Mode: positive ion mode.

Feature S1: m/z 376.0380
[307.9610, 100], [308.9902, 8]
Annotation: Composition C15H17Cl3N3O2+; not identified further. This scan alone may not settle the call. Much of the strong signal is not assigned to this ion. It comes off at 10.0 min. CE 35.

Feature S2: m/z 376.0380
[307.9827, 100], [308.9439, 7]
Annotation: Likely inorganic or metal-containing ion. This scan alone may not settle the call. Confidence 0.78. It comes off at 10.8 min. CE 35.

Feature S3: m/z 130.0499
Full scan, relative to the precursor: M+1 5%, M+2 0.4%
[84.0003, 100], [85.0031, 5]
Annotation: Tentative composition C5H8NO3+. This scan alone may not settle the call. Much of the strong signal is not assigned to this ion. It comes off at 11.0 min. CE 35.

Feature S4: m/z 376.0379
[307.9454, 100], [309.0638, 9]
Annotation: Likely inorganic or metal-containing ion. This scan alone may not settle the call. Confidence 0.78. It comes off at 11.0 min. CE 35.

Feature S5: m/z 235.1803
[86.0972, 100] = C5H12N+, [87.0796, 5] = C5H11O+
Annotation: Tentative composition C14H23N2O+. Confidence 0.69. It comes off at 10.9 min. CE 35.

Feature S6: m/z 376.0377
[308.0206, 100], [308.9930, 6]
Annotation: Tentative composition C15H17Cl3N3O2+. This scan alone may not settle the call. Much of the strong signal is not assigned to this ion. It comes off at 11.0 min. CE 35.

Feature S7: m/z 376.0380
[308.0110, 100] = C11H13Cl3N3O+ (loss of C4H4O), [309.0181, 4] = C13H16Cl3O2+ (loss of C2HN3)
Annotation: [M+H]+ of C15H16Cl3N3O2; best candidate, uncertain: Prochloraz, CCCN(CCOc1c(Cl)cc(Cl)cc1Cl)C(=O)n1ccnc1. This scan alone may not settle the call. Confidence 0.69. It comes off at 10.1 min. CE 35.
Chance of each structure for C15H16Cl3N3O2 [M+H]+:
  0.69 Prochloraz, CCCN(CCOc1c(Cl)cc(Cl)cc1Cl)C(=O)n1ccnc1
  0.31 other

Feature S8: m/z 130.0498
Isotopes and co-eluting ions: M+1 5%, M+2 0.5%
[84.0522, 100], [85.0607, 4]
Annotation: Tentative composition C5H8NO3+. Much of the strong signal is not assigned to this ion. It comes off at 11.0 min. CE 35.

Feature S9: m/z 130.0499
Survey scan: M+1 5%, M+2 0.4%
[84.0092, 100] = C3H2NO2+ (loss of C2H6O), [84.9671, 4]
Annotation: Tentative composition C5H8NO3+. This scan alone may not settle the call. Confidence 0.85. It comes off at 11.0 min. CE 35.

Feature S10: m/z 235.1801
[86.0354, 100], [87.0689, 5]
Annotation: Tentative composition C14H23N2O+. Much of the strong signal is not assigned to this ion. It comes off at 11.1 min. CE 35.

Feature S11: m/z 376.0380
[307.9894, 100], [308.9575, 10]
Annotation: Likely inorganic or metal-containing ion. This scan alone may not settle the call. Confidence 0.78. It comes off at 10.9 min. CE 35.

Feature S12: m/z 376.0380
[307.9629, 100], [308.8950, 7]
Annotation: Likely inorganic or metal-containing ion. This scan alone may not settle the call. Confidence 0.78. It comes off at 10.9 min. CE 35.

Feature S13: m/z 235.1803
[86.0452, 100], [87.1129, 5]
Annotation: Tentative composition C14H23N2O+. Much of the strong signal is not assigned to this ion. It comes off at 10.2 min. CE 35.

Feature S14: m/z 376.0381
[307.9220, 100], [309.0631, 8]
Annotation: Tentative composition C15H17Cl3N3O2+. This scan alone may not settle the call. Much of the strong signal is not assigned to this ion. It comes off at 11.1 min. CE 35.

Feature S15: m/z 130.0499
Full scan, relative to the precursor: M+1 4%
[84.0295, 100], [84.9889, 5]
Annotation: Tentative composition C5H8NO3+. This scan alone may not settle the call. Much of the strong signal is not assigned to this ion. It comes off at 10.9 min. CE 35.

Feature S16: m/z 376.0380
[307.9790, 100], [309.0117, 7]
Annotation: Tentative composition C15H17Cl3N3O2+. This scan alone may not settle the call. It comes off at 11.0 min. CE 35.

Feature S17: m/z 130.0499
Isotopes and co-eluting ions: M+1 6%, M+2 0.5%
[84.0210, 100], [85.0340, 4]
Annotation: Tentative composition C5H8NO3+. Confidence 0.64. It comes off at 11.1 min. CE 35.

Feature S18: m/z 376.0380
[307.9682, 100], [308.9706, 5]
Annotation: [M+H]+ of C15H16Cl3N3O2; best candidate, uncertain: Prochloraz, CCCN(CCOc1c(Cl)cc(Cl)cc1Cl)C(=O)n1ccnc1. Class: Phenol ethers. This scan alone may not settle the call. Confidence 0.69. It comes off at 10.1 min. CE 35.
Chance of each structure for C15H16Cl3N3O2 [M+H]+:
  0.69 Prochloraz, CCCN(CCOc1c(Cl)cc(Cl)cc1Cl)C(=O)n1ccnc1
  0.31 other

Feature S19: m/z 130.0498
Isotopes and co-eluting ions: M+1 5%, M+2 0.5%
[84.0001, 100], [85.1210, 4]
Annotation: Tentative composition C5H8NO3+. This scan alone may not settle the call. Much of the strong signal is not assigned to this ion. It comes off at 11.0 min. CE 35.

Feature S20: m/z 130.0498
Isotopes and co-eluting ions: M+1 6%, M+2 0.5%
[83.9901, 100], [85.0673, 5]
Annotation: Tentative composition C5H8NO3+. This scan alone may not settle the call. Much of the strong signal is not assigned to this ion. It comes off at 11.1 min. CE 35.

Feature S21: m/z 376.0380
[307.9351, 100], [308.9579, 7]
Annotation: Likely inorganic or metal-containing ion. This scan alone may not settle the call. Confidence 0.75. It comes off at 10.9 min. CE 35.

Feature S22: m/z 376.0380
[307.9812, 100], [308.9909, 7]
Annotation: Likely inorganic or metal-containing ion. This scan alone may not settle the call. Confidence 0.78. It comes off at 10.8 min. CE 35.

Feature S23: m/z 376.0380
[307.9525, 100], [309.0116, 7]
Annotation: Likely inorganic or metal-containing ion. This scan alone may not settle the call. Confidence 0.76. It comes off at 10.8 min. CE 35.

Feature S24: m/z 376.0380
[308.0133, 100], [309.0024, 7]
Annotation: Likely inorganic or metal-containing ion. This scan alone may not settle the call. Confidence 0.78. It comes off at 10.9 min. CE 35.

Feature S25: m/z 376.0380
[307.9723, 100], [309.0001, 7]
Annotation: Composition C15H17Cl3N3O2+; not identified further. This scan alone may not settle the call. Much of the strong signal is not assigned to this ion. It comes off at 10.0 min. CE 35.

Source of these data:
Study organism: Cucurbita maxima
Mass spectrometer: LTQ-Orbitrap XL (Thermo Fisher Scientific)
This injection: treatment: raw; organism: Cucurbita maxima; tissue: fruit
Data set: LC-MS analysis of boiled squash
